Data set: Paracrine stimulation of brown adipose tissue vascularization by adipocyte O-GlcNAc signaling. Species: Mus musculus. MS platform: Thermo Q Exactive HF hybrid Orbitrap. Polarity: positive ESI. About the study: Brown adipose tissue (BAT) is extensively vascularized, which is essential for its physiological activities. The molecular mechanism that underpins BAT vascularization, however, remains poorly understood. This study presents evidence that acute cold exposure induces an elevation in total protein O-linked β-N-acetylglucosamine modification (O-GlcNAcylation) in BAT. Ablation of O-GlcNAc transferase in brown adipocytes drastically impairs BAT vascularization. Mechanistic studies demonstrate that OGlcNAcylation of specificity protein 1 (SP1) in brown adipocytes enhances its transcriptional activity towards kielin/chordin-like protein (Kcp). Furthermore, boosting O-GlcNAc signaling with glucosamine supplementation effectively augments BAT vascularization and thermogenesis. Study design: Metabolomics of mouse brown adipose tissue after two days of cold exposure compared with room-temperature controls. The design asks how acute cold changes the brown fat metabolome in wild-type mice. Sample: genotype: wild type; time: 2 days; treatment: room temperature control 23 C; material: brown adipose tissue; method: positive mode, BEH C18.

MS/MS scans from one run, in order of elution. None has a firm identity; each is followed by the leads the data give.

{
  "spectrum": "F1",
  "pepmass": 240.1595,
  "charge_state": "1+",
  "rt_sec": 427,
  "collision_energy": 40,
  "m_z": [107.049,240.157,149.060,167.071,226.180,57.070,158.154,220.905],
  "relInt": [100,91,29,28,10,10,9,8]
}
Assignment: Tentative formulas, best first: C13H22NO3+ (score 0.68, explains 66%). Top candidate: [M+H]+ of C13H21NO3. Assuming C13H22NO3+: fragments: 167.071 C9H11O3+, 158.154 C9H20NO+, 107.049 C7H7O+, 57.070 C4H9+.

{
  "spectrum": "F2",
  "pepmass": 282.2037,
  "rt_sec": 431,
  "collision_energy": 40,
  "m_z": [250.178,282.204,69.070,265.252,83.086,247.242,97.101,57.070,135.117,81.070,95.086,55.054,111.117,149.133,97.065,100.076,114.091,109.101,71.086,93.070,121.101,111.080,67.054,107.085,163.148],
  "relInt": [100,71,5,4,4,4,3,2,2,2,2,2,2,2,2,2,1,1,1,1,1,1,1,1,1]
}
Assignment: Losses from the precursor: CH4O to 250.178.

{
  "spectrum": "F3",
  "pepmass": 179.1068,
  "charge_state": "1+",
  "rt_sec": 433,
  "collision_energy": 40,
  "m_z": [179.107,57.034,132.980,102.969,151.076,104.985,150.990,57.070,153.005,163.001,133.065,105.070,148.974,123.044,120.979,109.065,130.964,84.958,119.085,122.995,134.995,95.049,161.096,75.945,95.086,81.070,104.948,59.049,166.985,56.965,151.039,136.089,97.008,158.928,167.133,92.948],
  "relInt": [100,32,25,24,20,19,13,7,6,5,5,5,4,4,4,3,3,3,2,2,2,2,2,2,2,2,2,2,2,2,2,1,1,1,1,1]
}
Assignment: C11H15O2+; most likely C11H14O2 as [M+H]+. No structure assigned.

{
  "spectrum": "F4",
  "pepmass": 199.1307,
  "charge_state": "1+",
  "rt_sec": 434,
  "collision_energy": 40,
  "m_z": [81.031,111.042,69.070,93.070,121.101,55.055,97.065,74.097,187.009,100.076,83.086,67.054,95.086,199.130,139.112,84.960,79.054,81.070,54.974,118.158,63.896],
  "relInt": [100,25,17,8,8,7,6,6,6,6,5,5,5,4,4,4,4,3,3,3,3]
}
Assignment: Tentative formulas, best first: C9H20NaO3+ (score 0.08, explains 74%).

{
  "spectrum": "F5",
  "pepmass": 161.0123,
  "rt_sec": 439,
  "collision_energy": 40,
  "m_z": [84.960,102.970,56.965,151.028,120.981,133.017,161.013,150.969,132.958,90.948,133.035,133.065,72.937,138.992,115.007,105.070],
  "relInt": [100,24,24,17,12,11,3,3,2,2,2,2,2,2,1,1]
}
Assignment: Probably not a sample metabolite as such: calcium adduct ion, CaC4H9O4+.

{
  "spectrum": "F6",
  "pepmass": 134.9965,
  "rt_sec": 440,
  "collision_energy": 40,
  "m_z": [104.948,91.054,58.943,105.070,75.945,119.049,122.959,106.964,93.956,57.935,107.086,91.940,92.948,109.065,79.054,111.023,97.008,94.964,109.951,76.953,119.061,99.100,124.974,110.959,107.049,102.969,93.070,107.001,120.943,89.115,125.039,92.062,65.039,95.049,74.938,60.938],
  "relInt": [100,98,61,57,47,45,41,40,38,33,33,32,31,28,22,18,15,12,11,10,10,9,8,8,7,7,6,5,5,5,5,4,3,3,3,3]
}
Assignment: Likely inorganic or metal-containing ion. The spectrum may be mixed.

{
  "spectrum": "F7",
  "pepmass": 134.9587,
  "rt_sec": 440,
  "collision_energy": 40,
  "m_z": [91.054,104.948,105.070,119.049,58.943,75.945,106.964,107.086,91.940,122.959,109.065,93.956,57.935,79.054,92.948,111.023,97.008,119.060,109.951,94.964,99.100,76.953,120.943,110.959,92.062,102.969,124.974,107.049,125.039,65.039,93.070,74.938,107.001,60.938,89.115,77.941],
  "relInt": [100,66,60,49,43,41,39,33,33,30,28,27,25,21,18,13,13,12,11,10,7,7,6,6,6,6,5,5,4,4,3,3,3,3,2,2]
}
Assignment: Likely inorganic or metal-containing ion. This scan alone may not settle the call. The spectrum may be mixed.

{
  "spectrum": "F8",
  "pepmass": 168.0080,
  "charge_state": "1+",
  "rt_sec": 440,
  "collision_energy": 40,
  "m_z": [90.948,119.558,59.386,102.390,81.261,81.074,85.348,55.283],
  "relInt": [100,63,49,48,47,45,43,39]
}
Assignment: Likely inorganic or metal-containing ion. This scan alone may not settle the call.

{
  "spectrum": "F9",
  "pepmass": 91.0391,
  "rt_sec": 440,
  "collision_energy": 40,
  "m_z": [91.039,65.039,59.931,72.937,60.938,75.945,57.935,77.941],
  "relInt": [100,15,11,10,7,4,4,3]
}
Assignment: Tentative composition C3H7O3+. This scan alone may not settle the call.

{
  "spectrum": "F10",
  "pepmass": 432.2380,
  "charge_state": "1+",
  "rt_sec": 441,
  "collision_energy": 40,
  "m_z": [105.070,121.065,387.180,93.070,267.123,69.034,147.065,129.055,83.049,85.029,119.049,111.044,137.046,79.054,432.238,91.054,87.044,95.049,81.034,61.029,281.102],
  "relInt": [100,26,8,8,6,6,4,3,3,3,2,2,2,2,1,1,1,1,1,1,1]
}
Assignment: Tentative composition C24H34NO6+.
Peak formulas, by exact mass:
  432.238: C24H34NO6+ precursor
  387.180: C22H27O6+ (C2H7N lost)
  267.123: C14H19O5+
  147.065: C6H11O4+
  121.065: C8H9O+
  105.070: C8H9+
  93.070: C7H9+
  69.034: C4H5O+

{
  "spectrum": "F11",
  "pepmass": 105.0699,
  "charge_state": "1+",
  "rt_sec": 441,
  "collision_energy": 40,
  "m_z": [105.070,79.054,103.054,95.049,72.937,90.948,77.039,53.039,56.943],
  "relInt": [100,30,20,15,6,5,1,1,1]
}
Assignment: Composition C8H9+; not identified further.

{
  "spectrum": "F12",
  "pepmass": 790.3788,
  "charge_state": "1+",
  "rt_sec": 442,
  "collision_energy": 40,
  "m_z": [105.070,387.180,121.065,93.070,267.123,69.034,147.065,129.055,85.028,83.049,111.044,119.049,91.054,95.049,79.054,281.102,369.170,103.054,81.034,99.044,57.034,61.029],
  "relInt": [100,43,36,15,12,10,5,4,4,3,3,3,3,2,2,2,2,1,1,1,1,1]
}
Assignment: C44H56NO12+; most likely C22H26O6 as [2M+NH4]+. No structure assigned. Another ion of the same compound would help confirm this.
Peak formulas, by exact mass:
  387.180: C22H27O6+
  267.123: C14H19O5+
  147.065: C6H11O4+
  121.065: C8H9O+
  105.070: C8H9+
  93.070: C7H9+
  69.034: C4H5O+

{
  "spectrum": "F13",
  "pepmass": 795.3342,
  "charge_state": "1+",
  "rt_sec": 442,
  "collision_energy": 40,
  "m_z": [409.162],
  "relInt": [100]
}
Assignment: C44H52NaO12+; most likely C22H26O6 as [2M+Na]+. No structure assigned. Another ion of the same compound would help confirm this.
Peak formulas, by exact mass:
  409.162: C22H26NaO6+

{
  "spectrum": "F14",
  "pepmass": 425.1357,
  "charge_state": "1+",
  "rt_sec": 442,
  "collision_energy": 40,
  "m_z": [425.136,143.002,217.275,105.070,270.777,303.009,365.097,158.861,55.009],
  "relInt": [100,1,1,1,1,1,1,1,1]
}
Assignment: Composition C22H26KO6+; not identified further. Another ion of the same compound would help confirm this.

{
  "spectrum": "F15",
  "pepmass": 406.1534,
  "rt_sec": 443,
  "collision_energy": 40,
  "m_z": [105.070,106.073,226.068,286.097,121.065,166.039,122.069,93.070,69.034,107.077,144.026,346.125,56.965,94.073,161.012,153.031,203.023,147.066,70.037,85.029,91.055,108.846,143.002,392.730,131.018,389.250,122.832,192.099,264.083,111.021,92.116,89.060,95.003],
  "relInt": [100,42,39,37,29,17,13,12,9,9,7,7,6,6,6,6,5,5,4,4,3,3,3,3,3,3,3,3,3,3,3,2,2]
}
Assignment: Not annotated. The spectrum may be mixed.

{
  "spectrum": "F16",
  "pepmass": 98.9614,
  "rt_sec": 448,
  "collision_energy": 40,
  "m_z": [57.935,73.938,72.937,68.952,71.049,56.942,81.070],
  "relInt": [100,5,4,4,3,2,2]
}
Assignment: Likely inorganic or metal-containing ion.
